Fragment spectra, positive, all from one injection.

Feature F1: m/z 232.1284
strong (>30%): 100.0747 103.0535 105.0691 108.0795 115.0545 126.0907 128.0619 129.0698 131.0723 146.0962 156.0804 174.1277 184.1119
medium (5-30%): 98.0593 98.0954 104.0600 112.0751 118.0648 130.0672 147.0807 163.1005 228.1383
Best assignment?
Ion C14H18NO2+, likely [M+H]+ of C14H17NO2; structure open. Observed at 370 s.

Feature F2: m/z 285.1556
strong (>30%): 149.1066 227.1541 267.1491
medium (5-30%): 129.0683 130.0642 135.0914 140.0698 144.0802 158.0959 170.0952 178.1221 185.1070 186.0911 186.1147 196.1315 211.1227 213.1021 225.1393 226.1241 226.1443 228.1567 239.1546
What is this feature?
Candidate ion formulas, none certain: C17H21N2O2+, score 0.19. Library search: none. Observed at 292 s.

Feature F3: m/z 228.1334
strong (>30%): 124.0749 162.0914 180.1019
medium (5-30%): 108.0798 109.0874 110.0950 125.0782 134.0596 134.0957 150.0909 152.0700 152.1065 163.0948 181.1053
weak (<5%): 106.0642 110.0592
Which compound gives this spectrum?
Candidate ion formulas, none certain: C10H18N3O3+, score 0.27. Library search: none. Observed at 274 s.

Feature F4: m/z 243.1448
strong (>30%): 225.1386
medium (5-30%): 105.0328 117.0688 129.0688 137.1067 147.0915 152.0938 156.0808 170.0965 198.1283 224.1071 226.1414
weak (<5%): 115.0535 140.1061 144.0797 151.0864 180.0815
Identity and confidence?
Candidate ion formulas, none certain: C15H19N2O+, score 0.20. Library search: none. Observed at 275 s.

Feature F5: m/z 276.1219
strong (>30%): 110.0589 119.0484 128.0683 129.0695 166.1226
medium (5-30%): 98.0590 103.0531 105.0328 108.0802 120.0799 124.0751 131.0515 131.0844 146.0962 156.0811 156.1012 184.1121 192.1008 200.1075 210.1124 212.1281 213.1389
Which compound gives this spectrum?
Tentative composition C15H18NO4+. Observed at 282 s.

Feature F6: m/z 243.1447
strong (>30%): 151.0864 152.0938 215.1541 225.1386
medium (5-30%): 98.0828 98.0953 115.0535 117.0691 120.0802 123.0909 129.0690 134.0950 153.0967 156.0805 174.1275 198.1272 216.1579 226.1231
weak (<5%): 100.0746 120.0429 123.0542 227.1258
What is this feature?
Ion C15H19N2O+, likely [M+H]+ of C15H18N2O; structure open. Observed at 289 s.

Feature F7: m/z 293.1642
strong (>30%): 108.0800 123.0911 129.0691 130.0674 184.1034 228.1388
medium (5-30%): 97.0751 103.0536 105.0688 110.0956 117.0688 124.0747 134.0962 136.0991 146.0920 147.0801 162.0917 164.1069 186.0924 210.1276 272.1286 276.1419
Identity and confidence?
Candidate ion formulas, none certain: C16H25N2OS+, score 0.09. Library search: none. Observed at 327 s.

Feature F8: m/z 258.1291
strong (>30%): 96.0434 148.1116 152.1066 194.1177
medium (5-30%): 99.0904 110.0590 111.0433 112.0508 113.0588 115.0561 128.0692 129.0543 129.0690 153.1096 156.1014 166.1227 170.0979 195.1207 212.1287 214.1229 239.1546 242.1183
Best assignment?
Ion C12H20NO5+, likely [M+H]+ of C12H19NO5; structure open. Observed at 288 s.

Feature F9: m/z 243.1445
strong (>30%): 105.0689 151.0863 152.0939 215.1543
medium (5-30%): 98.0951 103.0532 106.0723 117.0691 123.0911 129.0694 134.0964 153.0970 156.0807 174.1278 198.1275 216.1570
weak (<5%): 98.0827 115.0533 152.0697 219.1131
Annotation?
Ion C15H19N2O+, likely [M+H]+ of C15H18N2O; structure open. Observed at 294 s.

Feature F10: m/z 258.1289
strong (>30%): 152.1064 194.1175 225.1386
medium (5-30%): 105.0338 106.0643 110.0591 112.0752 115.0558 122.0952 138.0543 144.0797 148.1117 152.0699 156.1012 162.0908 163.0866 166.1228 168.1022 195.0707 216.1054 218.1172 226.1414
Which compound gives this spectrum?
Tentative composition C12H20NO5+. A better scan would help confirm this. Much of the strong signal is not assigned to this ion. Observed at 306 s.

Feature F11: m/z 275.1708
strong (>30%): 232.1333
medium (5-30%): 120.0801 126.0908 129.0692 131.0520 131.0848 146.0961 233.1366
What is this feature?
Candidate ion formulas, none certain: C16H23N2O2+, score 0.08. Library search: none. Observed at 372 s.

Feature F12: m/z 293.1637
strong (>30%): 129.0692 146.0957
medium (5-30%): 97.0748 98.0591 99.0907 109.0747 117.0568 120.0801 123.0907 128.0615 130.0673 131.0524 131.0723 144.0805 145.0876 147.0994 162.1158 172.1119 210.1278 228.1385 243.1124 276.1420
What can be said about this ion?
Low-mass fragments fit 99.0907 C5H11N2+. Candidate ion formulas, none certain: C19H21N2O+, score 0.77. Top candidate: [M+H]+ of C19H20N2O. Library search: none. Observed at 319 s.

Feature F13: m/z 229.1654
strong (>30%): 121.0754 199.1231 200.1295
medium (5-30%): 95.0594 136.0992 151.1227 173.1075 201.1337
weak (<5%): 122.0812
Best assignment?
Tentative composition C15H21N2+. Observed at 331 s.

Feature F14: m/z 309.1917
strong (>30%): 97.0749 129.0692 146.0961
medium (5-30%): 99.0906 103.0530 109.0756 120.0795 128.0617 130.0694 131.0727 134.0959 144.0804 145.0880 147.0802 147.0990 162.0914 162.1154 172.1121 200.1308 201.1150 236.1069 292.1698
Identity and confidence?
Low-mass fragments fit 146.0961 C10H12N+, 99.0906 C5H11N2+. Candidate ion formulas, none certain: C20H25N2O+, score 0.21. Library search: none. Observed at 372 s.

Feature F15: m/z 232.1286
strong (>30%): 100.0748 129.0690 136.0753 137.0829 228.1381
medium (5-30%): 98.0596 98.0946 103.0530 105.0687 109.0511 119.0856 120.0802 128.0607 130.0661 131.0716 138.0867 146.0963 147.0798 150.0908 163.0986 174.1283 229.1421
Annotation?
Ion C14H18NO2+, likely [M+H]+ of C14H17NO2; structure open. Observed at 363 s.

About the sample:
Species: Photorhabdus or Xenorhabdus
Acquired on: impact
Preparation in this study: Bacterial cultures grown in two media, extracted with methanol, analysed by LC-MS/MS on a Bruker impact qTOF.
Material: bacterial culture extract
Method: Bruker impact qTOF LC-MS/MS
Extract: methanol
Dataset: PhotoXeno Thai screen
